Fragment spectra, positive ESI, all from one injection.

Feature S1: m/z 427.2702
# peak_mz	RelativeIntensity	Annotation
277.182	1.000	C14H29O3S+
165.057	0.921	C6H13O3S+
121.032	0.571	C4H9O2S+
427.271	0.543	C20H43O7S+ (precursor)
315.145	0.498	C12H27O7S+
89.060	0.493	C4H9O2+
71.086	0.478	C5H11+
227.094	0.475	C8H19O5S+
93.001	0.421	C2H5O2S+
57.070	0.326	C4H9+
133.085	0.278	C6H13O3+
183.068	0.260	C6H15O4S+
209.084	0.178	C8H17O4S+
271.120	0.168	C10H23O6S+
383.246	0.148	C18H39O6S+ (loss of C2H4O)
321.208	0.121	C16H33O4S+
339.219	0.071	C16H35O5S+ (loss of C4H8O2)
77.006	0.065	C2H5OS+
Annotation: Ion C20H43O7S+, likely [M+H]+ of C20H42O7S; structure open. Class: Organooxygen compounds. Confidence 0.80. Retention time: 19.7 min.

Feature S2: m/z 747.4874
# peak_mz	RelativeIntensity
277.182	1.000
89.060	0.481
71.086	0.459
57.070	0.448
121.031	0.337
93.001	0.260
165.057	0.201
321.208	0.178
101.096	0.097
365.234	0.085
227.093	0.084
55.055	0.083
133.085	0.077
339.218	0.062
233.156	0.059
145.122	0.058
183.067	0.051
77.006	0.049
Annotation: Small ions: 101.096 C6H13O+, 89.060 C4H9O2+, 71.086 C5H11+, 57.070 C4H9+, 55.055 C4H7+. Commonly read as 89.060 (polyethylene glycol unit), though other structures fit. Retention time: 18.8 min.

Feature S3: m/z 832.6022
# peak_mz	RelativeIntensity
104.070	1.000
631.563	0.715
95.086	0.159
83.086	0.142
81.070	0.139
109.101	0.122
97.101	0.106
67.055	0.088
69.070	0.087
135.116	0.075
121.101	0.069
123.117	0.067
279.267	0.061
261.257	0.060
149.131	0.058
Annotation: Small ions: 135.116 C10H15+, 123.117 C9H15+, 121.101 C9H13+, 109.101 C8H13+, 104.070 C4H10NO2+, 97.101 C7H13+, 95.086 C7H11+, 83.086 C6H11+, 81.070 C6H9+, 69.070 C5H9+, 67.055 C5H7+. Retention time: 18.1 min.

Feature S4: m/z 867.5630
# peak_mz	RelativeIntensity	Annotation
89.060	1.000	C4H9O2+
133.086	0.376	C6H13O3+
87.044	0.310	C4H7O2+
233.189	0.299	C16H25O+
277.215	0.171	C18H29O2+
121.065	0.117	C8H9O+
147.080	0.113	C10H11O+
131.070	0.042	C6H11O3+
Annotation: Ion formula probably C44H83O16+. Confidence 0.68. Retention time: 19.6 min.
Possible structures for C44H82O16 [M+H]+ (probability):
- 0.41 CC(C)(C)CC(C)(C)c1ccc(OCCOCCOCCOCCOCCOCCOCCOCCOCCOCCOCCOCCOCCOCCOCCO)cc1
- 0.13 CCCCCCCCc1ccc(OCCOCCOCCOCCOCCOCCOCCOCCOCCOCCOCCOCCOCCOCCOCCO)cc1
- 0.46 something else

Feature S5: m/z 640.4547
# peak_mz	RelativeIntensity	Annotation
542.489	1.000	C34H65NNaO2+ (loss of H2O4S)
354.205	0.182
115.086	0.152
250.252	0.054	C17H32N+
Annotation: Ion formula probably C34H67NNaO6S+. Confidence 0.60. Retention time: 18.1 min.
Possible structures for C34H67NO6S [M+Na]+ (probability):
- 0.37 Flavocristamide A, CC(C)CCCCCCCCCC=CC(O)C(CS(=O)(=O)O)NC(=O)CC(O)CCCCCCCCCCCC(C)C
- 0.63 something else

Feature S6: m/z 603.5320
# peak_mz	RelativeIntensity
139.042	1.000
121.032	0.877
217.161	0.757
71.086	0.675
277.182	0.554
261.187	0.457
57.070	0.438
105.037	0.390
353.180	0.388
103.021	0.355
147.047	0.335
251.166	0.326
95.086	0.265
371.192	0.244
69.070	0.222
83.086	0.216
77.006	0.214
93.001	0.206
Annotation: Ion formula probably C39H71O4+. Much of the strong signal is not assigned to this ion. Retention time: 19.5 min.

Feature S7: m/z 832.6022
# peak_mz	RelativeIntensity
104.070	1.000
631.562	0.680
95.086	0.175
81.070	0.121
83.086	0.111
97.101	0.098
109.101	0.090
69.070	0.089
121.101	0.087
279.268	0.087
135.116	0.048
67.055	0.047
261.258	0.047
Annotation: Small ions: 121.101 C9H13+, 109.101 C8H13+, 104.070 C4H10NO2+, 97.101 C7H13+, 95.086 C7H11+, 83.086 C6H11+, 81.070 C6H9+, 69.070 C5H9+. Retention time: 19.0 min.

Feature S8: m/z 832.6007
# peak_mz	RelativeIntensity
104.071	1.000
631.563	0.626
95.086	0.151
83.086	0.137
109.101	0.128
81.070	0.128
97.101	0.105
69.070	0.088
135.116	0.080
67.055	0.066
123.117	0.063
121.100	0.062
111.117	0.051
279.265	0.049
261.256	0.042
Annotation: Small ions: 135.116 C10H15+, 123.117 C9H15+, 121.100 C9H13+, 111.117 C8H15+, 109.101 C8H13+, 104.071 C4H10NO2+, 97.101 C7H13+, 95.086 C7H11+, 83.086 C6H11+, 81.070 C6H9+, 69.070 C5H9+, 67.055 C5H7+. Retention time: 19.7 min.

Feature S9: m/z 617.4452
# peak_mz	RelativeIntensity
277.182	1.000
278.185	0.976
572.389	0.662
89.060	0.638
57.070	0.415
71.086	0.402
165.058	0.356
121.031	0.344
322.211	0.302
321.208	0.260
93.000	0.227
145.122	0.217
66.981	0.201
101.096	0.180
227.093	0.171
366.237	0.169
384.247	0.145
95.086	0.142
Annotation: Mass differences fit C2H7N to 572.389. Small ions: 145.122 C8H17O2+, 101.096 C6H13O+, 95.086 C7H11+, 89.060 C4H9O2+, 71.086 C5H11+, 57.070 C4H9+. Commonly read as 89.060 (polyethylene glycol unit), though other structures fit. Retention time: 19.3 min.

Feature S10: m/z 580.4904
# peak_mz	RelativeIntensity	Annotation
76.040	1.000	C2H6NO2+
326.268	0.273	C19H36NO3+
95.086	0.102	C7H11+
121.101	0.093	C9H13+
344.291	0.077
135.116	0.077	C10H15+
97.102	0.069	C7H13+
420.127	0.068
172.112	0.064	C12H14N+
185.806	0.062
194.893	0.061
54.993	0.056
Annotation: Ion formula probably C35H66NO5+. Confidence 0.85. Retention time: 19.5 min.
Possible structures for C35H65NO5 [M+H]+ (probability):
- 0.13 2-[9-[(Z)-tridec-9-enoyl]oxyicosanoylamino]acetic acid, CCCC=CCCCCCCCC(=O)OC(CCCCCCCCCCC)CCCCCCCC(=O)NCC(=O)O
- 0.12 2-[9-[(Z)-tetradec-9-enoyl]oxynonadecanoylamino]acetic acid, CCCCC=CCCCCCCCC(=O)OC(CCCCCCCCCC)CCCCCCCC(=O)NCC(=O)O
- 0.12 2-[9-[(Z)-hexadec-9-enoyl]oxyheptadecanoylamino]acetic acid, CCCCCCC=CCCCCCCCC(=O)OC(CCCCCCCC)CCCCCCCC(=O)NCC(=O)O
- 0.10 2-[9-[(Z)-pentadec-9-enoyl]oxyoctadecanoylamino]acetic acid, CCCCCC=CCCCCCCCC(=O)OC(CCCCCCCCC)CCCCCCCC(=O)NCC(=O)O
- 0.07 2-[[(Z)-9-undecanoyloxydocos-13-enoyl]amino]acetic acid, CCCCCCCCC=CCCCC(CCCCCCCC(=O)NCC(=O)O)OC(=O)CCCCCCCCCC
- 0.46 something else

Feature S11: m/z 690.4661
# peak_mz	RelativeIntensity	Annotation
535.433	1.000	C33H59O5+
184.073	0.463	C5H15NO4P+
81.070	0.359	C6H9+
549.485	0.308	C35H65O4+
58.065	0.243	C3H8N+
95.086	0.238	C7H11+
67.055	0.167	C5H7+
85.065	0.110	C5H9O+
147.116	0.104	C11H15+
109.101	0.098	C8H13+
165.127	0.091	C11H17O+
123.116	0.086	C9H15+
83.086	0.084	C6H11+
97.101	0.081	C7H13+
69.070	0.074	C5H9+
71.049	0.052	C4H7O+
112.140	0.051
57.070	0.050	C4H9+
Annotation: Ion C36H69NO9P+, likely [M+H]+ of C36H68NO9P; structure open. Confidence 0.74. Retention time: 19.7 min.

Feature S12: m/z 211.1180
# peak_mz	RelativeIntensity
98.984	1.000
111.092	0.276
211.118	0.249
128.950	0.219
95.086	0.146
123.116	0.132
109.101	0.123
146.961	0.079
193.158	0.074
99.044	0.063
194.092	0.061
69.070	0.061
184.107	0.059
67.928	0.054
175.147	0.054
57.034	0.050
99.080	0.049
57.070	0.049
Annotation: Small ions: 111.092 C6H11N2+. Retention time: 19.7 min.

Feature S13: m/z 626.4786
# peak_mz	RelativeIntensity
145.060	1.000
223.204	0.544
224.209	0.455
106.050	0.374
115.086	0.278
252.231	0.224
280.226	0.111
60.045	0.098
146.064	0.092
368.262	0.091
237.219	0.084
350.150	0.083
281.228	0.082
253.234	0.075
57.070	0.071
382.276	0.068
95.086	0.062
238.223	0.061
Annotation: Ion C35H65N2O7+, likely [M+H]+ of C35H64N2O7; structure open. Class: Carboxylic acids and derivatives. The selected precursor is its M+1 isotope peak. Confidence 0.92. Retention time: 19.5 min.

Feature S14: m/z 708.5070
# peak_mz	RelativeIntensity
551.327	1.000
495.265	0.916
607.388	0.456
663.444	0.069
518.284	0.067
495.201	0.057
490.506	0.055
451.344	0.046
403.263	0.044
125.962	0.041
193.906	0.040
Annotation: Candidate ion formulas, none certain: C46H66N3O3+ (score 0.11, explains 66%). Retention time: 18.2 min.

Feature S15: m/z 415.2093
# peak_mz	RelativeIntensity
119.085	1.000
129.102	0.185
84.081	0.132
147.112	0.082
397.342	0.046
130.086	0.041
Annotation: Small ions: 147.112 C6H15N2O2+, 119.085 C9H11+, 84.081 C5H10N+. Retention time: 18.0 min.

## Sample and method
Sample origin: Postechiella marina
MS platform: Q Exactive Plus
Preparation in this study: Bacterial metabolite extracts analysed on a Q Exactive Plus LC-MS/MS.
Material: bacterial metabolite extract
Setting: Wadden Sea isolate
Data set: microbeMASST submission MPI Bremen
